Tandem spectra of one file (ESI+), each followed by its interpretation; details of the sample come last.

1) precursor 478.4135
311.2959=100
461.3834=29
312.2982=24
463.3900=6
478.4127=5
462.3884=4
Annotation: Composition C26H56NO6+; not identified further. Much of the strong signal is not assigned to this ion. RT = 8.2 min

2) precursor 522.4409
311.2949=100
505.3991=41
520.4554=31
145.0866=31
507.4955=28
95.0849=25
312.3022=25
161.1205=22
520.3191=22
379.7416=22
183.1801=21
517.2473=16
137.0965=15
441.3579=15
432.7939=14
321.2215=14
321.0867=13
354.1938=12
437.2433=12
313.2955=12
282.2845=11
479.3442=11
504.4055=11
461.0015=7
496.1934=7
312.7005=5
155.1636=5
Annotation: Composition C28H60NO7+; not identified further. This scan alone may not settle the call. Much of the strong signal is not assigned to this ion. RT = 8.2 min

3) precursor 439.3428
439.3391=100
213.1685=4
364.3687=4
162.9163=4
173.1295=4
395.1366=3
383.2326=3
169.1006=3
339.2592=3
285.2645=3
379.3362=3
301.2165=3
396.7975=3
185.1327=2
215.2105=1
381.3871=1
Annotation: Best ion formula, uncertain: C24H48NaO5+. Another ion of the same compound would help confirm this. RT = 8.3 min

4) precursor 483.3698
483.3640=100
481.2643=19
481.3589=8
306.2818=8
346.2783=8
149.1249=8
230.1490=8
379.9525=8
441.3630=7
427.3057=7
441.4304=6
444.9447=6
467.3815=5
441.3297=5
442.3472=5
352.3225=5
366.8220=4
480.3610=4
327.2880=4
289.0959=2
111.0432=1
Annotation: Composition C26H52NaO6+; not identified further. Another ion of the same compound would help confirm this. RT = 8.3 min

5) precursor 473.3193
361.1950=100 C21H30O3P+
473.3193=95 C29H46O3P+ precursor
305.1320=53 C17H22O3P+
417.2568=50 C25H38O3P+ loss of C4H8
249.0692=38
362.2052=17
362.1600=10
177.0128=9
394.2268=9
430.7356=9
419.2720=8 C25H40O3P+ loss of C4H6
302.8260=8
153.0482=7
308.7901=7
396.3028=7
418.2763=7
264.1971=7
124.1193=7
307.1336=6
321.2330=6
243.1720=6
355.7193=6
372.8158=5
434.7371=5
388.3494=4
361.2817=4
361.7373=4
Annotation: Likely formula C29H45O3P ([M+H]+, ion C29H46O3P+). Class: Benzene and substituted derivatives. This scan alone may not settle the call. RT = 8.4 min.
Ranked candidates for C29H45O3P [M+H]+: CC(C)(C)c1ccc(OP(C)(=O)Oc2ccc(C(C)(C)C)cc2C(C)(C)C)c(C(C)(C)C)c1, p=22%; bis(2,4-ditert-butylphenyl) methyl phosphite, COP(Oc1ccc(C(C)(C)C)cc1C(C)(C)C)Oc1ccc(C(C)(C)C)cc1C(C)(C)C, p=12%; Cc1cc(C(C)(C)C)c(OP(O)Oc2ccc(C(C)(C)C)cc2C(C)(C)C)c(C(C)(C)C)c1, p=10%; none of these, p=56%

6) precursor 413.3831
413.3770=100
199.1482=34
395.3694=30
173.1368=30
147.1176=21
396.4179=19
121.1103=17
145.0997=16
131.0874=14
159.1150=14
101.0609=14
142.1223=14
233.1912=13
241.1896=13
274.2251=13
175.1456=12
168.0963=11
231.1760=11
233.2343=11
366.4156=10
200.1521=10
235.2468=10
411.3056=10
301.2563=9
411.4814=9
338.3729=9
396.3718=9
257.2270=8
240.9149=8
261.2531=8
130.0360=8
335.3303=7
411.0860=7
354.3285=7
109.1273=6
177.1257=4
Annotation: Best ion formula, uncertain: C29H49O+. This scan alone may not settle the call. RT = 8.4 min

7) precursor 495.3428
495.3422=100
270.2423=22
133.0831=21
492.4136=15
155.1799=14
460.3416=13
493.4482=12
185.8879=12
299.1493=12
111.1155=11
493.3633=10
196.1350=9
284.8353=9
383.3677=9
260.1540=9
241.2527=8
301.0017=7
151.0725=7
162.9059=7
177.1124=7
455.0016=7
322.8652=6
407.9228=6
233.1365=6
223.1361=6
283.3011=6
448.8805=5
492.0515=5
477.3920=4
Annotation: Fragments with one fitting formula: 155.1799 C11H23+, 111.1155 C8H15+. RT = 8.6 min

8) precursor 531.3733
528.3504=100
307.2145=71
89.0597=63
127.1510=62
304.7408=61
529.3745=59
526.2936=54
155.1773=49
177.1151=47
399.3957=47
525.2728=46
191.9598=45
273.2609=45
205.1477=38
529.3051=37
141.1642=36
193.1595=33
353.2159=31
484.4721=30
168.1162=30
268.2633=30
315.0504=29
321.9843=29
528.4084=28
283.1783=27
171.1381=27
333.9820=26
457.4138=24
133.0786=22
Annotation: Fragments with one fitting formula: 141.1642 C10H21+, 89.0597 C4H9O2+. RT = 9.0 min

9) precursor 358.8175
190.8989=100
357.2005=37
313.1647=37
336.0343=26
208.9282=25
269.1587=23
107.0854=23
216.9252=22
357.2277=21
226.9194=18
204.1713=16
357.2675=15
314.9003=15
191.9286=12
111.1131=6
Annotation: Likely inorganic or metal-containing ion. This scan alone may not settle the call. RT = 9.3 min

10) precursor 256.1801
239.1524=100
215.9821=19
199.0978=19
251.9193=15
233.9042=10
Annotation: Neutral losses: NH3 to 239.1524. Formula candidates: C16H22N3+ 0.89. The first would be C16H21N3 as [M+H]+. RT = 9.3 min

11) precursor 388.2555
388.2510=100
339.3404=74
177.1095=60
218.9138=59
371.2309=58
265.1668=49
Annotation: Best ion formula, uncertain: C16H38NO9+. This scan alone may not settle the call. RT = 9.7 min

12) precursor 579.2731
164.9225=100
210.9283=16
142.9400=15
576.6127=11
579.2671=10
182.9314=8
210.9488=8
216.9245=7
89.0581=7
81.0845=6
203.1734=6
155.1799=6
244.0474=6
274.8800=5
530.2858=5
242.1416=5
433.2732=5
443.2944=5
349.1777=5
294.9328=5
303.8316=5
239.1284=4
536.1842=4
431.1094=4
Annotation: Fragments with one fitting formula: 155.1799 C11H23+, 89.0581 C4H9O2+. RT = 9.8 min

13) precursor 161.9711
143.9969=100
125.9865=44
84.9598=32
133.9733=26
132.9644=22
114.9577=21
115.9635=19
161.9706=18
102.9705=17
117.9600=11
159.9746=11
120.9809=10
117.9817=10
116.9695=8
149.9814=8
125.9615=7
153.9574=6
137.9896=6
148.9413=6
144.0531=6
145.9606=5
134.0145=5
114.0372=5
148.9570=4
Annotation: Likely inorganic or metal-containing ion. RT = 10.0 min

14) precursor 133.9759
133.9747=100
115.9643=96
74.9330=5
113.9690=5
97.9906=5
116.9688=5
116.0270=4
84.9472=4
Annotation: Likely inorganic or metal-containing ion. This scan alone may not settle the call. RT = 10.0 min

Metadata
Organism or sample type: Homo sapiens
Instrument: maXis
Study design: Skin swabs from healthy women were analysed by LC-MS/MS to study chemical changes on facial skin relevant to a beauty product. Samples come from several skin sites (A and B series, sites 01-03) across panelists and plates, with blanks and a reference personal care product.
Clinical group: healthy
Extract: ethanol-water 1:1
Method: C18 reverse phase, ESI positive, maXis
Material: facial skin swab
Study: Shiseido skin samples
MassIVE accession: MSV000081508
